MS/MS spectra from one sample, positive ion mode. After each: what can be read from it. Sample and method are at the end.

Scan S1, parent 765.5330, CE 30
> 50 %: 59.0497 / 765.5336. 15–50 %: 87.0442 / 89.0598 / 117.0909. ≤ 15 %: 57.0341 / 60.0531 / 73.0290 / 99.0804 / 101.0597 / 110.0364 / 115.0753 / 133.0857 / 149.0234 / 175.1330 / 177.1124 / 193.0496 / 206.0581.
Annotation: By mass alone: 117.0909 C6H13O2+, 115.0753 C6H11O2+, 101.0597 C5H9O2+, 99.0804 C6H11O+, 89.0598 C4H9O2+, 87.0442 C4H7O2+, 73.0290 C3H5O2+, 59.0497 C3H7O+. Observed at 14.9 min.

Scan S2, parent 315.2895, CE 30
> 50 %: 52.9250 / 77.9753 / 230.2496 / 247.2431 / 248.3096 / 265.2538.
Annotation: Best ion formula, uncertain: C19H39O3+. Another ion of the same compound would help confirm this. Some main peaks are unassigned, so the spectrum may be mixed. Observed at 15.0 min.

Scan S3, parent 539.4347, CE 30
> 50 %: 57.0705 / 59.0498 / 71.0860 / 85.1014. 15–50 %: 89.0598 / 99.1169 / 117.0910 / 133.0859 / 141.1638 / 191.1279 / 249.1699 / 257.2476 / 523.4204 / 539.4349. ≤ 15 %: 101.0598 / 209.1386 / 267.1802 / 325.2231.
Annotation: Ion C28H60NO8+, likely [M+NH4]+ of C28H56O8; structure open. Likely class: Organooxygen compounds. The selected precursor is its M+1 isotope peak. Observed at 15.1 min.

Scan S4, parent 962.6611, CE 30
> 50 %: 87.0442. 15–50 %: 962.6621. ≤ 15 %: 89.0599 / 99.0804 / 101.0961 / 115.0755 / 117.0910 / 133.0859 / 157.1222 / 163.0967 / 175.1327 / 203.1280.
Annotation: By mass alone: 117.0910 C6H13O2+, 115.0755 C6H11O2+, 99.0804 C6H11O+, 87.0442 C4H7O2+. Observed at 15.1 min.

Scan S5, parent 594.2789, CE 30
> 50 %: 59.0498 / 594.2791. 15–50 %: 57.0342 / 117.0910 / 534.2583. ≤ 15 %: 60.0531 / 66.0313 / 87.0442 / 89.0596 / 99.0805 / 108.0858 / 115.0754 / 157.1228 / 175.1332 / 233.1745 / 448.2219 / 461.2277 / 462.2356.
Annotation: By mass alone: 117.0910 C6H13O2+, 115.0754 C6H11O2+, 89.0596 C4H9O2+, 87.0442 C4H7O2+. The spectrum may be mixed. Observed at 15.1 min.

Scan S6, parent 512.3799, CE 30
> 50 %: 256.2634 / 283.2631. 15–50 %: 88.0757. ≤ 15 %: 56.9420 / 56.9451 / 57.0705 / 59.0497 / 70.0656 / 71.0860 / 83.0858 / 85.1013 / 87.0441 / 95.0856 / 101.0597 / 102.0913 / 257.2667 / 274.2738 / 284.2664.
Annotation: By mass alone: 102.0913 C5H12NO+, 101.0597 C5H9O2+, 88.0757 C4H10NO+, 71.0860 C5H11+, 70.0656 C4H8N+, 59.0497 C3H7O+, 57.0705 C4H9+. The spectrum may be mixed. Observed at 15.2 min.

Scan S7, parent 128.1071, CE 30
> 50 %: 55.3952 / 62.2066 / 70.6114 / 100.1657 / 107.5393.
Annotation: Ion formula C7H14NO+; adduct and structure open. A better scan would help confirm this. Some main peaks are unassigned, so the spectrum may be mixed. The spectrum may be mixed. Observed at 18.0 min.

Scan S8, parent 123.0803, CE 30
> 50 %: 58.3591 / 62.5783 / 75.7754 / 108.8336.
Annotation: Best ion formula, uncertain: C8H11O+. A better scan would help confirm this. Some main peaks are unassigned, so the spectrum may be mixed. Observed at 18.0 min.

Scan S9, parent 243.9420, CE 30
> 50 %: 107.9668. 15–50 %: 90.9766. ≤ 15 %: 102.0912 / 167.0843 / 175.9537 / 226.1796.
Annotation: Likely inorganic or metal-containing ion. Observed at 18.0 min.

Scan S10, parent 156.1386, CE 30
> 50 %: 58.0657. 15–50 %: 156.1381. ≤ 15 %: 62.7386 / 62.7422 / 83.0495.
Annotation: Ion formula C9H18NO+; adduct and structure open. Observed at 18.0 min.
Peaks: 58.0657: C3H8N+ (C6H10O lost) | 83.0495: C5H7O+ (C4H11N lost) | 156.1381: C9H18NO+ precursor
Possible structures for C9H17NO [M+H]+ (probability): Triacetonamine, CC1(C)CC(=O)CC(C)(C)N1 (0.18) | something else (0.82)

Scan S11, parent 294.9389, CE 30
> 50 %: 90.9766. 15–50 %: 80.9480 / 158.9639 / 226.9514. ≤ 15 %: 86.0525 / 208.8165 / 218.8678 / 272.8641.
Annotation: Likely inorganic or metal-containing ion. Observed at 18.1 min.

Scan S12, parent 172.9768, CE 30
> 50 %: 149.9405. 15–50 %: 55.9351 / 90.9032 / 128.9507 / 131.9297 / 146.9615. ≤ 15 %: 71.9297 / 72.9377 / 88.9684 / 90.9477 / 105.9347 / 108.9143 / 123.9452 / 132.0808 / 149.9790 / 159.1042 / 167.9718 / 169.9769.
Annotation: Likely inorganic or metal-containing ion. The spectrum may be mixed. Observed at 18.3 min.

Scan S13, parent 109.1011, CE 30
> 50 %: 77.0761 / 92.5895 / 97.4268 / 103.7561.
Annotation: Best ion formula, uncertain: C8H13+. May be an in-source fragment. Some main peaks are unassigned, so the spectrum may be mixed. The spectrum may be mixed. Observed at 18.3 min.

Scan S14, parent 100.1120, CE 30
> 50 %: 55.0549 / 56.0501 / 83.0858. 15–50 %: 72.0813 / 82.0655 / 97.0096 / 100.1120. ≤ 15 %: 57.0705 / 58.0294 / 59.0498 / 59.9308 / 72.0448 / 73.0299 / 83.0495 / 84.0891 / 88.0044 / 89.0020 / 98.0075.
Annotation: Best ion formula, uncertain: C6H14N+. The call may need more than this one scan. The spectrum may be mixed. Observed at 18.5 min.
Peaks: 55.0549: C4H7+ (C2H7N lost) | 56.0501: C3H6N+ (C3H8 lost) | 57.0705: C4H9+ (C2H5N lost) | 72.0813: C4H10N+ (C2H4 lost) | 83.0858: C6H11+ (NH3 lost) | 100.1120: C6H14N+ precursor
Possible structures for C6H13N [M+H]+ (probability): Cyclohexylamine, NC1CCCCC1 (0.42) | something else (0.58)

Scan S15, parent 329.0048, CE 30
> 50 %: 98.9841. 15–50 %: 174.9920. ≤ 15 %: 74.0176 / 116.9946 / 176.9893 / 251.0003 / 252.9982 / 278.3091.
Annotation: Best ion formula, uncertain: C9H19Cl3O4P+. The selected precursor is its M+2 isotope peak. Observed at 18.6 min.

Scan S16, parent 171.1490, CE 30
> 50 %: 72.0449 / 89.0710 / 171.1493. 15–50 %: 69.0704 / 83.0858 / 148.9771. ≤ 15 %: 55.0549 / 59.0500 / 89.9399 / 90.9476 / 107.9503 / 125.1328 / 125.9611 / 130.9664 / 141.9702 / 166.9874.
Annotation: Ion C9H19N2O+, likely [M+H]+ of C9H18N2O; structure open. Observed at 19.2 min.
Peaks: 55.0549: C4H7+ (C5H12N2O lost) | 69.0704: C5H9+ (C4H10N2O lost) | 72.0449: C3H6NO+ (C6H13N lost) | 83.0858: C6H11+ (C3H8N2O lost) | 89.0710: C3H9N2O+ (C6H10 lost) | 171.1493: C9H19N2O+ precursor
Possible structures for C9H18N2O [M+H]+ (probability): 3-Cyclohexyl-1,1-dimethylurea, CN(C)C(=O)NC1CCCCC1 (0.49) | something else (0.51)

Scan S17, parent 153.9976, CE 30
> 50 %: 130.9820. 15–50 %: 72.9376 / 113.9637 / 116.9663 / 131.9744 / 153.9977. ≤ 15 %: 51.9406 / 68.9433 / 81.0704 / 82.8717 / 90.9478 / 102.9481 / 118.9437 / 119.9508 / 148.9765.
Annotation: Likely inorganic or metal-containing ion. Observed at 19.2 min.

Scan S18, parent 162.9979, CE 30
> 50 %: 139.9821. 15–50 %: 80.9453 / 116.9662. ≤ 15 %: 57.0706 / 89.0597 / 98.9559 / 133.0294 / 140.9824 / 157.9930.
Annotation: Likely inorganic or metal-containing ion. Observed at 19.4 min.

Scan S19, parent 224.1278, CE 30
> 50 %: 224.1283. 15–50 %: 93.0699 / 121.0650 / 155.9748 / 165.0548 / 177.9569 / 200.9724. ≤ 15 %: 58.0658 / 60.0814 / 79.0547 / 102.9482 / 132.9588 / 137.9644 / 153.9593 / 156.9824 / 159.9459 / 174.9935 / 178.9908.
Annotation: Best ion formula, uncertain: C12H18NO3+. The spectrum may be mixed. Observed at 19.4 min.

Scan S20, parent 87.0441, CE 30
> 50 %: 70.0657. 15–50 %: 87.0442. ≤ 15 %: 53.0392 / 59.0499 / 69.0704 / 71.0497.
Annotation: Losses from the precursor: CO to 59.0499. By mass alone: 71.0497 C4H7O+. Observed at 19.4 min.

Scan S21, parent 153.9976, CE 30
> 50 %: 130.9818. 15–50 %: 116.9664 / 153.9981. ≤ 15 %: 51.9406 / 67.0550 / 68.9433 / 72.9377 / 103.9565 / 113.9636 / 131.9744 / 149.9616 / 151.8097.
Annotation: Likely inorganic or metal-containing ion. Observed at 19.6 min.

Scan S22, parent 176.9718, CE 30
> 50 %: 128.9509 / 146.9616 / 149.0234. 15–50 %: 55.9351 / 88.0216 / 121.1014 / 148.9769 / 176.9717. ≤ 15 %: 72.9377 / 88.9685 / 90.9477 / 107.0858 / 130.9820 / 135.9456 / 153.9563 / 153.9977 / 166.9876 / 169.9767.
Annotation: Likely inorganic or metal-containing ion. Observed at 19.8 min.

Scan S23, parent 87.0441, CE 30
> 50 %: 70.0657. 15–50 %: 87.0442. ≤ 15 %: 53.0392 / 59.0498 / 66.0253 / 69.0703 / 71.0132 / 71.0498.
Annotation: Losses from the precursor: CO to 59.0498. By mass alone: 53.0392 C4H5+. Observed at 19.8 min.

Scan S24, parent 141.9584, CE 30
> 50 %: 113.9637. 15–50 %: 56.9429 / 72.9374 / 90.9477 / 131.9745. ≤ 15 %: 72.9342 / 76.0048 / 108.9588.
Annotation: Likely inorganic or metal-containing ion. Observed at 20.0 min.

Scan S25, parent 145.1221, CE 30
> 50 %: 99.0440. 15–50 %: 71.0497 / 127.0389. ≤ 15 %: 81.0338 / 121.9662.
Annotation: Ion C8H17O2+, likely [M+H]+ of C8H16O2; structure open. Some main peaks are unassigned, so the spectrum may be mixed. The spectrum may be mixed. Observed at 20.0 min.

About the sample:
Acquired on: Thermo Scientific Q Exactive Plus
